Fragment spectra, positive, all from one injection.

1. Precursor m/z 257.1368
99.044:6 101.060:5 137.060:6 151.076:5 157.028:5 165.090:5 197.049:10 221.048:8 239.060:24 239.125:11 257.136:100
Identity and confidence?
Best ion formula, uncertain: C11H22NaO5+. A better scan would help confirm this. Retention 1.4 min.

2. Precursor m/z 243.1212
81.070:6[C6H9+] 95.049:8[C6H7O+] 95.085:4[C7H11+] 99.044:4 109.065:5[C7H9O+] 123.044:4 123.080:22[C8H11O+] 137.060:4 140.047:15[C8H7NNa+] 147.081:4 155.070:15[C9H10NNa+•] 165.054:6 179.107:7 181.049:12 199.063:14 207.065:5 207.103:5 213.108:4 215.059:8 217.075:7 225.112:5[C11H14N4Na+ (loss of H2O)] 243.120:100[C11H16N4NaO+ precursor]
Annotation?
Tentatively Lidamidine, CNC(=N)NC(=O)Nc1c(C)cccc1C (C11H16N4O, [M+Na]+). (p = 0.61). Retention 1.4 min.
Chance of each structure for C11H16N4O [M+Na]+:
- Lidamidine, CNC(=N)NC(=O)Nc1c(C)cccc1C: 61%
- none of these: 39%

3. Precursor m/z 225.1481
95.049:83[C6H7O+] 95.086:36[C7H11+] 99.044:81[C5H7O2+] 101.060:33[C5H9O2+] 107.085:51[C8H11+] 109.065:71[C7H9O+] 111.080:68[C7H11O+] 113.060:41[C6H9O2+] 119.086:45[C9H11+] 121.101:52[C9H13+] 123.080:56[C8H11O+] 137.060:34[C8H9O2+ (loss of C5H12O)] 137.096:33[C9H13O+ (loss of C4H8O2)] 139.076:58[C8H11O2+ (loss of C5H10O)] 149.096:54[C10H13O+ (loss of C3H8O2)] 161.096:68[C11H13O+ (loss of C2H8O2)] 165.091:62[C10H13O2+ (loss of C3H8O)] 179.107:45[C11H15O2+ (loss of C2H6O)] 189.090:32 199.064:40 207.100:100 207.137:65[C13H19O2+ (loss of H2O)]
Identity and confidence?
C13H21O3+; most likely C13H20O3 as [M+H]+. No structure assigned. (p = 0.75). Retention 1.5 min.

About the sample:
Organism listed for the study: Homo sapiens
Mass spectrometer: Q Exactive
Material: surface swab
Extract: ethanol
Setting: house
Title: Homechem LCMS data
